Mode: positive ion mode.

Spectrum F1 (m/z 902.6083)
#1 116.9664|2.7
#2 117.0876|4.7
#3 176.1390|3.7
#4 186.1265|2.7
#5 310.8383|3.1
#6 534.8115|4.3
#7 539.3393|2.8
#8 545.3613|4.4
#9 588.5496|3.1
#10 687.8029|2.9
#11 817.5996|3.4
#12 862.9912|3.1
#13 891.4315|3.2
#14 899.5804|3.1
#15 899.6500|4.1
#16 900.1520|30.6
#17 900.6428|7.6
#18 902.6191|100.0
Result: Unassigned. Eluted at 563 s.

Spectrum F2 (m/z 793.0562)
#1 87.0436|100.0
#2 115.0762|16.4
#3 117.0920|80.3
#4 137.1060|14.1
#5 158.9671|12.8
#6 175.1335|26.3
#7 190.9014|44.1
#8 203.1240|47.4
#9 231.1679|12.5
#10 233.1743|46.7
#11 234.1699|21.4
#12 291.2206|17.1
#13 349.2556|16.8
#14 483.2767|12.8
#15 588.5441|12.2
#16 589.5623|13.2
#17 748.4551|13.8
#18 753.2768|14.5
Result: Small ions: 87.0436 C4H7O2+. Eluted at 542 s.

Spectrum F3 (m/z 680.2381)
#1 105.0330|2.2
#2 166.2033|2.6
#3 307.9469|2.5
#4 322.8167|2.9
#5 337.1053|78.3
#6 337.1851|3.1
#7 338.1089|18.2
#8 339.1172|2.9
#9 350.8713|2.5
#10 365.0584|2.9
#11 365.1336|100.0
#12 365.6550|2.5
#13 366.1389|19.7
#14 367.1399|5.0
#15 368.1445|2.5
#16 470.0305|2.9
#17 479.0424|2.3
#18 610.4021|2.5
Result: No annotation. Eluted at 155 s.

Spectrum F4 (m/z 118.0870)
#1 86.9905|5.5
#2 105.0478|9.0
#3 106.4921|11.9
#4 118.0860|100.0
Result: Tentative composition C5H12NO2+. May be an in-source fragment. Eluted at 63 s.

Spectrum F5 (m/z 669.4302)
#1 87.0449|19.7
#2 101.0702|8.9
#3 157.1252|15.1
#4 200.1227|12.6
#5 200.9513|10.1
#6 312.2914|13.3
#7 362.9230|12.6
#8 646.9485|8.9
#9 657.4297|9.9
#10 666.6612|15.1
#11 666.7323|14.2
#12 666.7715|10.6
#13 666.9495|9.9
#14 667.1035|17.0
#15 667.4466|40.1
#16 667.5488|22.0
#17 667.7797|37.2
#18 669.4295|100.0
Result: Small ions: 101.0702 C4H9N2O+, 87.0449 C4H7O2+. Eluted at 643 s.

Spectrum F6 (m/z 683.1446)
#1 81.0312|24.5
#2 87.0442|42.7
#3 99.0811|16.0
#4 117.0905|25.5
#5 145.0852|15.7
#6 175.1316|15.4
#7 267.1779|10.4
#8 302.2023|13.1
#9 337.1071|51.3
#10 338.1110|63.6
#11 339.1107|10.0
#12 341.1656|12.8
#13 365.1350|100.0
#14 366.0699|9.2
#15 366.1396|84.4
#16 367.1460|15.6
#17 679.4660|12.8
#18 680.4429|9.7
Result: Small ions: 99.0811 C6H11O+, 87.0442 C4H7O2+. Eluted at 613 s.

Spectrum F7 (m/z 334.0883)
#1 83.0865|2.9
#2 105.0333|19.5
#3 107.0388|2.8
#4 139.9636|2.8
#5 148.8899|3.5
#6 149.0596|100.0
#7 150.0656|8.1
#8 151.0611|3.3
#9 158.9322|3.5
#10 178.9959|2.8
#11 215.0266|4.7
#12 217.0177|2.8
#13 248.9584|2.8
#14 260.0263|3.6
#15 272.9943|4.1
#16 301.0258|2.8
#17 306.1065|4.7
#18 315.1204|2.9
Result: Tentative formulas, best first: C11H16N3O9+, score 0.18. Eluted at 233 s.

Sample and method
Mass spectrometer: maXis
Study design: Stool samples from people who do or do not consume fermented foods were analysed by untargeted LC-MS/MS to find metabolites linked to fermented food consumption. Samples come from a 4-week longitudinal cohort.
Run details: run type: blank
Data set: Danone fermentation study
